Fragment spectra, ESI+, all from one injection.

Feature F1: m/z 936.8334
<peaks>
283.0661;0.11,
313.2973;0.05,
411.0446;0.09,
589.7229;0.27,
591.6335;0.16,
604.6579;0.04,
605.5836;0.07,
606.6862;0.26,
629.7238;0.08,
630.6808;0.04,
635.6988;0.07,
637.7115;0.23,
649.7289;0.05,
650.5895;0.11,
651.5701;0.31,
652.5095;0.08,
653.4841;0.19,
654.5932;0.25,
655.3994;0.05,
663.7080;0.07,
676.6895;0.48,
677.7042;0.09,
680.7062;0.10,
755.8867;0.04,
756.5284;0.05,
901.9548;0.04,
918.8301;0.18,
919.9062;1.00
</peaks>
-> Tentative composition C61H110NO5+. Observed at 69.4 min.

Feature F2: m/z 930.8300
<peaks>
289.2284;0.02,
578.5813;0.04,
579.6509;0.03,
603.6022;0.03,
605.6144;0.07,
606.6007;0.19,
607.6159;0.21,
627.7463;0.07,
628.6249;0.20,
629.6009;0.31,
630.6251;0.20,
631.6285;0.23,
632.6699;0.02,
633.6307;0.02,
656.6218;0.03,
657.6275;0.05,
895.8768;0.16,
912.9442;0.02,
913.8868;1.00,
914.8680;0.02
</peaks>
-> Tentative composition C59H110NO6+. The selected precursor is its M+2 isotope peak. Observed at 69.5 min.

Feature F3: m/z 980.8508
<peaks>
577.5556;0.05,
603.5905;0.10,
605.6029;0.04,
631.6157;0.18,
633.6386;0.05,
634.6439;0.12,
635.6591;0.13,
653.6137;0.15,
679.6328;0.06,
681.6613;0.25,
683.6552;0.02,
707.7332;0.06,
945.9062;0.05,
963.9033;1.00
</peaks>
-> Tentative composition C63H112NO6+. The selected precursor is its M+2 isotope peak. Observed at 69.6 min.

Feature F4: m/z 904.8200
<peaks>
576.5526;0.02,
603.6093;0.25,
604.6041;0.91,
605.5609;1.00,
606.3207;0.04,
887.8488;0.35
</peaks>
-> Tentative composition C57H108NO6+. The selected precursor is its M+2 isotope peak. Observed at 68.7 min.

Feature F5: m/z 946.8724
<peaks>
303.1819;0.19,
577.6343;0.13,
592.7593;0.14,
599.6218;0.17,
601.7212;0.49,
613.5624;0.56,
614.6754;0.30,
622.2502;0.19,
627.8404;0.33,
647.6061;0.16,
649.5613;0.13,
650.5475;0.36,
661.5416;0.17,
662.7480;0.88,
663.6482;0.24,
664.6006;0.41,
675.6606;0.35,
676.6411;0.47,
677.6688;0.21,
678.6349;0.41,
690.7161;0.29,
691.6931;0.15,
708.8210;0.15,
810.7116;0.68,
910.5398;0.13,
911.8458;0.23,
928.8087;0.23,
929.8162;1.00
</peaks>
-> Tentative composition C60H116NO6+. Observed at 69.0 min.

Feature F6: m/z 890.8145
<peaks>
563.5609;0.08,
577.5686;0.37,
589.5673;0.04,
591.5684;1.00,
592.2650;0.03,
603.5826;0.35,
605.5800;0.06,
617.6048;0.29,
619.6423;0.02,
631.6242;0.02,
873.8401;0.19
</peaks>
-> Tentative composition C56H108NO6+. This scan alone may not settle the call. Observed at 69.4 min.

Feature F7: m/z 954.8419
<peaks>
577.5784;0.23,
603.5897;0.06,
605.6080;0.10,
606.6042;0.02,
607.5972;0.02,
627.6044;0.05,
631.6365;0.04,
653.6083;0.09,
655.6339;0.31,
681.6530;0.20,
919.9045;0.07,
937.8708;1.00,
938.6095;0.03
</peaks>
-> Tentative composition C61H112NO6+. This scan alone may not settle the call. Much of the strong signal is not assigned to this ion. Observed at 69.5 min.

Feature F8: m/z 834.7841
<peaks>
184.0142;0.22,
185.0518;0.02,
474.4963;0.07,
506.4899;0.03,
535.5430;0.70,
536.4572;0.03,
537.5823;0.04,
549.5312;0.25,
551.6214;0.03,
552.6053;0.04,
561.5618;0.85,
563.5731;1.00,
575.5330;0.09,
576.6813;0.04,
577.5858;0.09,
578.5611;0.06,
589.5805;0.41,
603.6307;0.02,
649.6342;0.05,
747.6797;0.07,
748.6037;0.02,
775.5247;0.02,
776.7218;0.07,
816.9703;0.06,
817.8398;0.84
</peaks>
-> Composition C53H104NO5+; not identified further. This scan alone may not settle the call. Observed at 69.7 min.

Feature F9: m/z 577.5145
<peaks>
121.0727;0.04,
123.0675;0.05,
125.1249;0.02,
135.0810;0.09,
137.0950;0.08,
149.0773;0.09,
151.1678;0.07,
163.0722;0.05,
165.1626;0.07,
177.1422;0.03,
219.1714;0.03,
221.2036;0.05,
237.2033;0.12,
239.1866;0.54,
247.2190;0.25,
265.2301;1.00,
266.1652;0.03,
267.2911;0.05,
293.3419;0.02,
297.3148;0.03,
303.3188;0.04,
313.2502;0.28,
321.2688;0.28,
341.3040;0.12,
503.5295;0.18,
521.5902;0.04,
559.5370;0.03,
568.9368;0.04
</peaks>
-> Composition C37H69O4+; not identified further. This scan alone may not settle the call. Observed at 69.7 min.

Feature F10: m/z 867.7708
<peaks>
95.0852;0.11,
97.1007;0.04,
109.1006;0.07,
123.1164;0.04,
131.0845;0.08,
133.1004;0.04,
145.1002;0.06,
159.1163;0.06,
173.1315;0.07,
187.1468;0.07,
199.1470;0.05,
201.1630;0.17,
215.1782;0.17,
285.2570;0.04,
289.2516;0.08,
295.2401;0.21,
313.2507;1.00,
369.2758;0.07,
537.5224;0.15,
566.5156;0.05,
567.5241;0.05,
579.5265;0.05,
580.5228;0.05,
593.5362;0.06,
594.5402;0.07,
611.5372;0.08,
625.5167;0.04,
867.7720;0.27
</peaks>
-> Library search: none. No confident formula. By mass alone: 173.1315 C13H17+, 159.1163 C12H15+, 145.1002 C11H13+, 131.0845 C10H11+, 109.1006 C8H13+, 95.0852 C7H11+. Observed at 69.8 min.

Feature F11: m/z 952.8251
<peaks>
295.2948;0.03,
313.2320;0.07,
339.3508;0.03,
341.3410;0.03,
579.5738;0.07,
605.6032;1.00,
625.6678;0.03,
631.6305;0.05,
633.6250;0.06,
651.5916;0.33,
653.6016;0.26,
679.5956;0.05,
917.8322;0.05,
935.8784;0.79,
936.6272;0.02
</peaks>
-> Composition C61H110NO6+; not identified further. This scan alone may not settle the call. Observed at 69.3 min.

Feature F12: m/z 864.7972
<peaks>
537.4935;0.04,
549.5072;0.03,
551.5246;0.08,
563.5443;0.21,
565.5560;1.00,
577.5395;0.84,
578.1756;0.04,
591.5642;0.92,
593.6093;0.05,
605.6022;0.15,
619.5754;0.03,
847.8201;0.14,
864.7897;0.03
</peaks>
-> Tentative composition C54H106NO6+. This scan alone may not settle the call. Observed at 69.5 min.

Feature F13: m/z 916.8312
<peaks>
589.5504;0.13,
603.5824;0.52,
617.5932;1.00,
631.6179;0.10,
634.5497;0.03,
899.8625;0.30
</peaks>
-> Tentative composition C58H110NO6+. Observed at 69.4 min.

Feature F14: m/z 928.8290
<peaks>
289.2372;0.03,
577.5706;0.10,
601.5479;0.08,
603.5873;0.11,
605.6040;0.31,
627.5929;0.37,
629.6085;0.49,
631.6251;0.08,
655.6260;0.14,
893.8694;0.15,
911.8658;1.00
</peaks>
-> Tentative composition C59H110NO6+. Observed at 69.3 min.

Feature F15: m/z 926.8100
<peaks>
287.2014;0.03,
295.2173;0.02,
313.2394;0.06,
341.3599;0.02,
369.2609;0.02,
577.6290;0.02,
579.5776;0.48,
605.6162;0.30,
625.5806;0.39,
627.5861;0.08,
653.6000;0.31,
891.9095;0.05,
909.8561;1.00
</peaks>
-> Composition C59H108NO6+; not identified further. This scan alone may not settle the call. Observed at 69.2 min.

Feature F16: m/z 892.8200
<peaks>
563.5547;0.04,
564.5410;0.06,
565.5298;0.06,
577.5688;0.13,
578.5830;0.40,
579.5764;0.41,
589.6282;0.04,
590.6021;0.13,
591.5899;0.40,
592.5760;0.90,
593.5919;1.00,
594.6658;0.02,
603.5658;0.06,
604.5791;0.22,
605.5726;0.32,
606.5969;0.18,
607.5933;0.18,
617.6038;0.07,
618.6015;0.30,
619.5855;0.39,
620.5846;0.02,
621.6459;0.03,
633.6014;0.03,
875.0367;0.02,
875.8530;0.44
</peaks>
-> Tentative composition C56H108NO6+. The selected precursor is its M+2 isotope peak. Observed at 69.6 min.

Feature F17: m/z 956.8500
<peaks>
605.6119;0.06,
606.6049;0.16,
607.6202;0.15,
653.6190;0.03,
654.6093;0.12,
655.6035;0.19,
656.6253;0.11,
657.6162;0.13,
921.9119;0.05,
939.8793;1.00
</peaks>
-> Tentative composition C61H112NO6+. The selected precursor is its M+2 isotope peak. Observed at 69.8 min.

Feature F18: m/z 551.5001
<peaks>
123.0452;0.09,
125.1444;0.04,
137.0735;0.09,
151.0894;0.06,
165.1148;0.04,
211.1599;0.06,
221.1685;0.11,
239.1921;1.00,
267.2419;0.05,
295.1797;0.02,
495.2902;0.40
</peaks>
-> Composition C35H67O4+; not identified further. This scan alone may not settle the call. Observed at 69.2 min.

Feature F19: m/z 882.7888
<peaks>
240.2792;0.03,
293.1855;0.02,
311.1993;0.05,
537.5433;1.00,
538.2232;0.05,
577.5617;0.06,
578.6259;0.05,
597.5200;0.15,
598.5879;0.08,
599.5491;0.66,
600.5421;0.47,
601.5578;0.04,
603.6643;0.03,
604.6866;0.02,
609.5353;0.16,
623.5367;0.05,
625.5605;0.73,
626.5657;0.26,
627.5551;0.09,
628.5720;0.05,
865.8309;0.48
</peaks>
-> Tentative composition C57H104NO5+. This scan alone may not settle the call. Observed at 69.2 min.

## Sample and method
Species: Homo sapiens
MS platform: LTQ Orbitrap Velos
Preparation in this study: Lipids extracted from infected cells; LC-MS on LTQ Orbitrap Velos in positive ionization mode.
Sample: method: lipidomics, positive ionization, LTQ Orbitrap Velos; strain: 2B4; time: 48 h post-infection; treatment: mock infection; dose: MOI 5; material: cells
Dataset: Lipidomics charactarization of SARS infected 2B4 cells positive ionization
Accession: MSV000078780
